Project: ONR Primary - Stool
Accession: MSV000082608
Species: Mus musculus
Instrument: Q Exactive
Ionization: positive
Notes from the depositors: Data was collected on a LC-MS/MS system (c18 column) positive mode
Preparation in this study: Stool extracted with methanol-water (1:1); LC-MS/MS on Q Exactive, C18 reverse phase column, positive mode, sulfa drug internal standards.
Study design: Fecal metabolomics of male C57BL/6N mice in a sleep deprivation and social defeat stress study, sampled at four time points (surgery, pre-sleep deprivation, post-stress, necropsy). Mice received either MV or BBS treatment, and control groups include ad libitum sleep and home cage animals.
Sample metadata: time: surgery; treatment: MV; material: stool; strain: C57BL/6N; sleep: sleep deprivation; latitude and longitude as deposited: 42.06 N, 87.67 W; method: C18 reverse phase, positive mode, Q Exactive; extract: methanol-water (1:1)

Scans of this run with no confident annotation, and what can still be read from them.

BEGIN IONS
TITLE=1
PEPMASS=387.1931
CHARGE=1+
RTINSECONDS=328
331.1303 100 C17H19N2O5+ loss of C4H8
175.0155 72
83.0493 17 C5H7O+
275.0675 17 C13H11N2O5+ loss of C8H16
387.1935 11 C21H27N2O5+ precursor
231.0783 10
57.0704 9 C4H9+
71.0495 9 C4H7O+
101.0598 9 C5H9O2+
115.0867 7 C5H11N2O+
332.1338 6
227.0467 4
70.0654 2
55.0548 2
END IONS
Best ion formula, uncertain: C21H27N2O5+. Estimated probability 0.75.

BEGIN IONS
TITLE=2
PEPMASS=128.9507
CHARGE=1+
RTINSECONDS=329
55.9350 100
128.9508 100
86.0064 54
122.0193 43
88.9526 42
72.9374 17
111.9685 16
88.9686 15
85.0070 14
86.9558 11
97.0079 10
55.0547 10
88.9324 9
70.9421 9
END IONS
Reads as inorganic or metal-containing ion. Estimated probability 0.80.

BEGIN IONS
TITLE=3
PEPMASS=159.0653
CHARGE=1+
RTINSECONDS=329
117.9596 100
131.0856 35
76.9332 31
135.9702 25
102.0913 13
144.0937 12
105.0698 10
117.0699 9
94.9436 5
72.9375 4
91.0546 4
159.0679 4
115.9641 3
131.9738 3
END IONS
Reads as inorganic or metal-containing ion. This scan alone may not settle the call. Estimated probability 0.78.

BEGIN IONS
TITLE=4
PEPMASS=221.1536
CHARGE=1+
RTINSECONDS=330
156.9698 100
138.9592 49
175.1483 46 C13H19+ loss of CH2O2
161.1322 46 C12H17+ loss of C2H4O2
119.0855 38 C9H11+ loss of C5H10O2
107.0857 36 C8H11+ loss of C6H10O2
95.0856 34 C7H11+ loss of C7H10O2
221.1540 34 C14H21O2+ precursor
81.0700 33 C6H9+ loss of C8H12O2
105.0697 29 C8H9+ loss of C6H12O2
121.1014 29 C9H13+ loss of C5H8O2
109.1013 15 C8H13+ loss of C6H8O2
147.1165 15 C11H15+ loss of C3H6O2
93.0701 14 C7H9+ loss of C7H12O2
END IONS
Ion C14H21O2+, likely [M+H]+ of C14H20O2; structure open. Estimated probability 0.86.

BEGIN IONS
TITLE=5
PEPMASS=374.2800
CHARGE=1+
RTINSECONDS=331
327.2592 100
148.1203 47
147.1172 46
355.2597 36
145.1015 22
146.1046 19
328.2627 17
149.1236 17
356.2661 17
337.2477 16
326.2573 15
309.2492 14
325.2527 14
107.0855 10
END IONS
Small ions: 147.1172 C11H15+, 145.1015 C11H13+, 107.0855 C8H11+.

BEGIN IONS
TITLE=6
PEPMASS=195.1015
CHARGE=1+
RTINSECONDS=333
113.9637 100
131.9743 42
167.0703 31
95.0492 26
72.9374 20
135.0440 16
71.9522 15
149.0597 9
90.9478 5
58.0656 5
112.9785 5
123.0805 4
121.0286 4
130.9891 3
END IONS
Ion C11H15O3+, likely [M+H]+ of C11H14O3; structure open. Much of the strong signal is not assigned to this ion.

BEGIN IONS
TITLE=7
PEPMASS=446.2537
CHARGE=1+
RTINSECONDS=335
119.0856 100 C9H11+
135.0804 30 C9H11O+
107.0855 11 C8H11+
120.0887 3
147.0654 3
145.1010 3
133.0648 3
69.0340 2
159.1183 2
232.8879 2
118.9860 2
271.2083 2
95.0853 2
129.0546 2
END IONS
Ion C25H36NO6+, likely [M+NH4]+ of C25H32O6; structure open. Estimated probability 0.89.
Candidates for C25H32O6 [M+NH4]+, with the chance of each: Cc1ccc(C2OC(C(O)CO)C3OC(c4ccc(C)c(C)c4)OC(C)C3O2)cc1C, p=0.13 | Cc1ccc(C2OC3COC(c4ccc(C(C)C)cc4)OC3C(C(O)CO)O2)cc1C, p=0.09 | Cc1ccc(C2OCC3OC(c4ccc(C(C)C)cc4)OC(C(O)CO)C3O2)cc1C, p=0.05 | something else, p=0.73

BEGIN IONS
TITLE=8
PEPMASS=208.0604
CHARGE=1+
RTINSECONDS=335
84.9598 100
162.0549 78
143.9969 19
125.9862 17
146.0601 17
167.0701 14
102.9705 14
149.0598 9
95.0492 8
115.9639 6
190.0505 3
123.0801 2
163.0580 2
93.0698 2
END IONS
Ion C10H10NO4+, likely [M+H]+ of C10H9NO4; structure open. Much of the strong signal is not assigned to this ion.

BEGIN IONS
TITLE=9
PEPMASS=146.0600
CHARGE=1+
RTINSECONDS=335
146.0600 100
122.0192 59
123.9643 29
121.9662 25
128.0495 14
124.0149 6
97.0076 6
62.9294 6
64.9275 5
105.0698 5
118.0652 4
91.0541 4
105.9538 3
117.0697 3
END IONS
Composition C9H8NO+; not identified further.

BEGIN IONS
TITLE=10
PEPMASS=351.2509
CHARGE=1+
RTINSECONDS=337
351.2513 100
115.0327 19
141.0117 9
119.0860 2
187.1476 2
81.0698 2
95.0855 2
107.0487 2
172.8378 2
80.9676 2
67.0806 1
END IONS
Best ion formula, uncertain: C21H35O4+. This scan alone may not settle the call.

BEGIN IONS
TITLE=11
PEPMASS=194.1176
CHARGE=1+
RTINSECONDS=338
194.1174 100 C11H16NO2+ precursor
135.0440 69 C8H7O2+ loss of C3H9N
111.9683 27
71.9522 23
58.0656 21 C3H8N+ loss of C8H8O2
112.9783 9
130.9894 9
129.9789 9
70.9420 6
148.9767 6
112.9667 5
95.0491 4 C6H7O+ loss of C5H9NO
133.1011 4 C10H13+ loss of CH3NO2
81.0700 4 C6H9+ loss of C5H7NO2
END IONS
Ion C11H16NO2+, likely [M]+ of C11H16NO2; structure open. Estimated probability 0.79.
Candidates for C11H16NO2 [M]+, with the chance of each: (4-carboxyphenyl)methyl-trimethylazanium, C[N+](C)(C)Cc1ccc(C(=O)O)cc1, p=0.48 | (3-carboxyphenyl)methyl-trimethylazanium, C[N+](C)(C)Cc1cccc(C(=O)O)c1, p=0.03 | something else, p=0.49

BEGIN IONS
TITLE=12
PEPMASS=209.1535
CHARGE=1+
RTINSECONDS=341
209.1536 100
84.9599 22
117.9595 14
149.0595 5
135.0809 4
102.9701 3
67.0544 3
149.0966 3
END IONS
Composition C13H21O2+; not identified further. This scan alone may not settle the call.

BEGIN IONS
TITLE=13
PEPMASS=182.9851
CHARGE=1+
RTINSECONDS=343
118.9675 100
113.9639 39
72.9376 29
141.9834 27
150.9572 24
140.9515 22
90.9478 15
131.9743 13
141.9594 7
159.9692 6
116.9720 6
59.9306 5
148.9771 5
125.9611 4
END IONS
Reads as inorganic or metal-containing ion. Estimated probability 0.80.

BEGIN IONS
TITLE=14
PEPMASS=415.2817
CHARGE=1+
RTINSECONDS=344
415.2819 100 C24H40NaO4+ precursor
119.0856 42 C9H11+
120.0890 3
255.2108 1
END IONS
Best ion formula, uncertain: C24H40NaO4+. Estimated probability 0.59.

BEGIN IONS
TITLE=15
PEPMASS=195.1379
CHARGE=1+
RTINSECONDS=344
113.9637 100
135.1168 80 C10H15+ loss of C2H4O2
131.9742 44
81.0701 43 C6H9+ loss of C6H10O2
93.0700 24 C7H9+ loss of C5H10O2
177.1275 23 C12H17O+ loss of H2O
107.0856 18 C8H11+ loss of C4H8O2
72.9374 16
95.0856 15 C7H11+ loss of C5H8O2
195.1388 13 C12H19O2+ precursor
135.0439 12
71.9522 12
149.1326 12 C11H17+ loss of CH2O2
159.1169 9 C12H15+ loss of 2 H2O
END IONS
Ion C12H19O2+, likely [M+H]+ of C12H18O2; structure open. Estimated probability 0.96.

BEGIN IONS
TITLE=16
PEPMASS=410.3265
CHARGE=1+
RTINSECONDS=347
356.2667 100
238.2528 70 C16H32N+ loss of C8H12O4
357.2737 56
338.2558 50
256.2632 40 C16H34NO+ loss of C8H10O3
374.2774 39
95.0856 33 C7H11+
121.1012 29 C9H13+
107.0857 27 C8H11+
159.1169 24 C12H15+
109.1013 24 C8H13+
161.1323 24 C12H17+
111.0804 23 C7H11O+
119.0854 21 C9H11+
END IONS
Composition C24H44NO4+; not identified further. Likely class: Steroids and steroid derivatives. Estimated probability 0.99.

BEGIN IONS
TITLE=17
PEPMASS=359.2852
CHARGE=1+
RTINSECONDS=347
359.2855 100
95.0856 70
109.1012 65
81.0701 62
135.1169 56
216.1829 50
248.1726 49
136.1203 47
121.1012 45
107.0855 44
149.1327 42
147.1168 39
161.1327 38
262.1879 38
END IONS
Small ions: 149.1327 C11H17+, 147.1168 C11H15+, 135.1169 C10H15+, 121.1012 C9H13+, 109.1012 C8H13+, 107.0855 C8H11+, 95.0856 C7H11+, 81.0701 C6H9+.

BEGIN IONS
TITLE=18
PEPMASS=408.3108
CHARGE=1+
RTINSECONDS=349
355.2634 100 C24H35O2+ loss of 2 H2O + NH3
337.2524 44 C24H33O+ loss of H9NO3
373.2739 35 C24H37O3+ loss of H2O + NH3
356.2661 11
213.1639 9 C16H21+ loss of C8H21NO4
319.2416 9 C24H31+ loss of H11NO4
159.1169 7 C12H15+
147.1166 6 C11H15+
95.0855 6 C7H11+
408.3117 6 C24H42NO4+ precursor
107.0855 6 C8H11+
135.1172 6 C10H15+
121.1011 5 C9H13+
133.1012 5 C10H13+
END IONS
Tentatively 7alpha-hydroxy-3-oxo-5beta-cholan-24-oate, CC(CCC(=O)O)C1CCC2C3C(O)CC4CC(=O)CCC4(C)C3CCC12C or a related isomer (C24H38O4, [M+NH4]+). Estimated probability 0.68.
Candidates for C24H38O4 [M+NH4]+, with the chance of each: Apocholic acid, CC(CCC(=O)O)C1CCC2=C3CCC4CC(O)CCC4(C)C3CC(O)C21C, p=0.30 | 7alpha-hydroxy-3-oxo-5beta-cholan-24-oate, CC(CCC(=O)O)C1CCC2C3C(O)CC4CC(=O)CCC4(C)C3CCC12C, p=0.12 | something else, p=0.58

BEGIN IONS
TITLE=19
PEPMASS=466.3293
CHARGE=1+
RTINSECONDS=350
104.1071 100 C5H14NO+
184.0738 14 C5H15NO4P+
86.0967 13 C5H12N+
466.3296 12 C23H49NO6P+ precursor
125.0001 5 C2H6O4P+
211.8082 2
463.3643 2
57.0705 1
60.0811 1
END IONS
A weak lead: LPC O-15:1, C23H48NO6P, [M+H]+. Estimated probability 0.67.

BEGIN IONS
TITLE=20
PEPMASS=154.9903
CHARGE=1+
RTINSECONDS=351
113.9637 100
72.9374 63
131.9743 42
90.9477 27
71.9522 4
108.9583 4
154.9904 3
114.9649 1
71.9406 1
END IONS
Reads as inorganic or metal-containing ion. Estimated probability 0.80.

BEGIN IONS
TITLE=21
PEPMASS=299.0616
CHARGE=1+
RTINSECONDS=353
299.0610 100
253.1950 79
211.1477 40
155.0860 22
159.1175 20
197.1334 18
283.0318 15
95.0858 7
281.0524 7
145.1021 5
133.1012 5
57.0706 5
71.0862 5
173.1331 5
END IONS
Reads as metal adduct ion. This scan alone may not settle the call. Estimated probability 0.73.

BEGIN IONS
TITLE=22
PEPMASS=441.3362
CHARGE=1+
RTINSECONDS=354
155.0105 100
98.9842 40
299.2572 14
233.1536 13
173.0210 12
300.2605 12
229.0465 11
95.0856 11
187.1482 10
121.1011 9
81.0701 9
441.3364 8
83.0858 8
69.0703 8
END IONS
Composition C29H45O3+; not identified further. This scan alone may not settle the call. Much of the strong signal is not assigned to this ion.

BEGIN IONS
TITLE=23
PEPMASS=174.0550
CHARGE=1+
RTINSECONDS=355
146.0601 100 C9H8NO+ loss of CO
131.0855 11
151.9384 9
132.0450 7 C8H6NO+ loss of C2H2O
119.0859 6
122.0197 3
128.0498 3
150.0147 3
147.0639 3
145.1015 3
133.1016 2
132.0806 2
133.9275 2
74.0815 1
END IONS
Ion C10H8NO2+, likely [M+H]+ of C10H7NO2; structure open. Estimated probability 0.87.
Candidates, with the chance of each: (2-oxo-2,3-dihydro-1H-indol-3-yl)acetic acid, O=C(O)CC1C(O)=Nc2ccccc21 as [M+H-H2O]+, p=0.18 | N-Phenylmaleimide, O=C1C=CC(=O)N1c1ccccc1 as [M+H]+, p=0.09 | 2-quinolinecarboxylic acid, O=C(O)c1ccc2ccccc2n1 as [M+H]+, p=0.04 | something else, p=0.69

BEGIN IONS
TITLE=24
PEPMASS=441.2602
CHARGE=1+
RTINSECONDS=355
155.0104 100 C3H8O5P+
98.9843 44 H4O4P+
149.0961 22 C10H13O+
95.0854 13 C7H11+
173.0207 13 C3H10O6P+
233.1543 12 C15H21O2+
229.0480 11 C6H14O7P+
187.1481 11 C14H19+
83.0857 11 C6H11+
121.1013 11 C9H13+
299.2575 9 C18H35O3+ loss of C2H7O5P
97.1013 8 C7H13+
175.1488 8 C13H19+
109.1013 8 C8H13+
END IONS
A weak lead: LPG O-14:1, C20H41O8P, [M+H]+. Estimated probability 0.61.

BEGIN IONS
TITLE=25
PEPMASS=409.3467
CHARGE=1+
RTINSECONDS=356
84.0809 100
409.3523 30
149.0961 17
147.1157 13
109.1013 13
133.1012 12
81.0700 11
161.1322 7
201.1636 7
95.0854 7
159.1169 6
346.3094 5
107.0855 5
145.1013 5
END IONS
Small ions: 161.1322 C12H17+, 159.1169 C12H15+, 149.0961 C10H13O+, 145.1013 C11H13+, 133.1012 C10H13+, 109.1013 C8H13+, 107.0855 C8H11+, 95.0854 C7H11+, 84.0809 C5H10N+, 81.0700 C6H9+. Often a marker: 84.0809 (lysine or pipecolate immonium); isomers are possible.

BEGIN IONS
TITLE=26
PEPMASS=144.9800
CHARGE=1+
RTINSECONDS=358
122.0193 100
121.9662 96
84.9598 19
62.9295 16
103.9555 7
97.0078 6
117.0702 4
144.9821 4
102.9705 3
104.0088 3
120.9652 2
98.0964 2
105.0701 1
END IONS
Reads as inorganic or metal-containing ion. Estimated probability 0.80.

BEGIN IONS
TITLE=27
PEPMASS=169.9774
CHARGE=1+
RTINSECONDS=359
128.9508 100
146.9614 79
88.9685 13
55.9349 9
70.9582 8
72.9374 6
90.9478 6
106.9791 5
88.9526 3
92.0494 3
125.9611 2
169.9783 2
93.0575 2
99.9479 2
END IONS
Reads as inorganic or metal-containing ion. Estimated probability 0.80.

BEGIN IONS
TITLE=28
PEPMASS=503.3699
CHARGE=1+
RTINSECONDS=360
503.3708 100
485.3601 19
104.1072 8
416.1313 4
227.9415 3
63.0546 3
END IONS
Formula candidates: C26H51N2O7+ (71% of fragment height). The first would be C26H50N2O7 as [M+H]+. Under C26H51N2O7+: fragments: 485.3601 C26H49N2O6+, 104.1072 C5H14NO+. Losses from the precursor: H2O to 485.3601.

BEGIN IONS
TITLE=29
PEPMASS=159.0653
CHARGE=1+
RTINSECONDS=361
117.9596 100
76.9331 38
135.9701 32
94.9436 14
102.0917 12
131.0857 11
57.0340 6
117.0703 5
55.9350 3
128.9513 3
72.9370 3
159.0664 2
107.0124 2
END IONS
Reads as inorganic or metal-containing ion. This scan alone may not settle the call. Estimated probability 0.78.
